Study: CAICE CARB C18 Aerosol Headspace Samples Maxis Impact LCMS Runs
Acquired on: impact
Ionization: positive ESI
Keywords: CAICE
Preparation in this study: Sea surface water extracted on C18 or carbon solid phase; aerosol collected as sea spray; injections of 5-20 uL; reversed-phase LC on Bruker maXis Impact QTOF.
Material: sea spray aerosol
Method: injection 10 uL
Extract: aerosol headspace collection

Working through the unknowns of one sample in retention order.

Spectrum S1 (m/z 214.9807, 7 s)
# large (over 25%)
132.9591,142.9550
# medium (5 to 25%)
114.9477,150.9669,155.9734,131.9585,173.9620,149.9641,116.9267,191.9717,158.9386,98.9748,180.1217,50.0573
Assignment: Likely inorganic or metal-containing ion. A better scan would help confirm this. Estimated probability 0.78.

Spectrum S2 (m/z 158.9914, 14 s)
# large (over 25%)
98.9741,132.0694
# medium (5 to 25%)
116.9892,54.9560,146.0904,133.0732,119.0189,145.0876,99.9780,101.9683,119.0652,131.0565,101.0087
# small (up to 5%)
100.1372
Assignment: Likely inorganic or metal-containing ion. A better scan would help confirm this. Estimated probability 0.74.

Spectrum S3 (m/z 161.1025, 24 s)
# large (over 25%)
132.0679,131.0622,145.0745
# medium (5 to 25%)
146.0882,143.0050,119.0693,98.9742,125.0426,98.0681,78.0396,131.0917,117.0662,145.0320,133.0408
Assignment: Neutral losses: CH2O to 131.0917. Low-mass fragments fit 119.0693 C5H11O3+. No confident formula. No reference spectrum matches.

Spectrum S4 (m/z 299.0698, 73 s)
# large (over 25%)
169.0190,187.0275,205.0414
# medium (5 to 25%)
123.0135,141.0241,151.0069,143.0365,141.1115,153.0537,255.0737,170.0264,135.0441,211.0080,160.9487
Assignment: Tentative formulas, best first: C12H15N2O5S+ 0.11. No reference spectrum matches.

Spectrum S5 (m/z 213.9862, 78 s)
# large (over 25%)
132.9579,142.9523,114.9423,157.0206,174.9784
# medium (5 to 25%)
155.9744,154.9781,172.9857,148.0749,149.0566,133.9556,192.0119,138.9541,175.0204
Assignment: Neutral losses: C2H5NO2 to 138.9541. No confident formula. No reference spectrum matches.

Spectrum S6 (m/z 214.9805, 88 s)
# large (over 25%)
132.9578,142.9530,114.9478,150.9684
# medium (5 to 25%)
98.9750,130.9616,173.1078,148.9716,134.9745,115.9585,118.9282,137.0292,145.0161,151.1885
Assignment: Likely inorganic or metal-containing ion. A better scan would help confirm this. Estimated probability 0.76.

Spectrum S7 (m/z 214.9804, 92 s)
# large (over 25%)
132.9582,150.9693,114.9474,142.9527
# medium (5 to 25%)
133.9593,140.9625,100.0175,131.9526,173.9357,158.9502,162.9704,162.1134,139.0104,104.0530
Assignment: Likely inorganic or metal-containing ion. A better scan would help confirm this. Estimated probability 0.76.

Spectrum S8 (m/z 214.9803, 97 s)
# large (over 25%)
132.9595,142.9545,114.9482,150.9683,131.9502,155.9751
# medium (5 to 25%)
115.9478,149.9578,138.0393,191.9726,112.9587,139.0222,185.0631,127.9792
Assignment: Likely inorganic or metal-containing ion. A better scan would help confirm this. Estimated probability 0.78.

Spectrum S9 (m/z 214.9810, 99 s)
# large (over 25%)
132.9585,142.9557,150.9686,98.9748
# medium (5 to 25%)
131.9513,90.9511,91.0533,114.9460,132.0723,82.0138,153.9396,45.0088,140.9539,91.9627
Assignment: Likely inorganic or metal-containing ion. A better scan would help confirm this. Estimated probability 0.78.

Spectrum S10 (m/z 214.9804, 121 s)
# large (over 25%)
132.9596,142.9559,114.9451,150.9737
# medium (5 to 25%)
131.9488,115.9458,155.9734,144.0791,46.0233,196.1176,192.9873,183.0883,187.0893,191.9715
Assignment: Likely inorganic or metal-containing ion. A better scan would help confirm this. Estimated probability 0.78.

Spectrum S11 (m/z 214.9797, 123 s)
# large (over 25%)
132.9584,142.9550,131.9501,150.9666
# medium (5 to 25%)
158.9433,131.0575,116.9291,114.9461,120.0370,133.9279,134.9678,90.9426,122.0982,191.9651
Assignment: Likely inorganic or metal-containing ion. A better scan would help confirm this. Estimated probability 0.72.

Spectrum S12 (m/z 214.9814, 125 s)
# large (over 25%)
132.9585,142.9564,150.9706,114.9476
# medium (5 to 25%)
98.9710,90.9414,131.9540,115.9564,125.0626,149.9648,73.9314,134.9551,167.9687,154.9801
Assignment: Likely inorganic or metal-containing ion. A better scan would help confirm this. Estimated probability 0.78.

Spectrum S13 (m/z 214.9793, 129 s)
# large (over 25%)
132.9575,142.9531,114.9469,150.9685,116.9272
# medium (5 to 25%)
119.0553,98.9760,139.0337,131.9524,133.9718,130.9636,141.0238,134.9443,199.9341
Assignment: Likely inorganic or metal-containing ion. A better scan would help confirm this. Estimated probability 0.70.

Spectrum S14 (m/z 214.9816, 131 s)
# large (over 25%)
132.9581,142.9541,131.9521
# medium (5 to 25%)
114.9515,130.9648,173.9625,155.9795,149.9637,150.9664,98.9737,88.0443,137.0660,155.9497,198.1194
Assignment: Likely inorganic or metal-containing ion. A better scan would help confirm this. Estimated probability 0.78.

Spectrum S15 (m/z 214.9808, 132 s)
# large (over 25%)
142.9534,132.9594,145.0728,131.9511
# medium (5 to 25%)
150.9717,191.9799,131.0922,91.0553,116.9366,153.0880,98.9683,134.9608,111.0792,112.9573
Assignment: Likely inorganic or metal-containing ion. A better scan would help confirm this. Estimated probability 0.78.
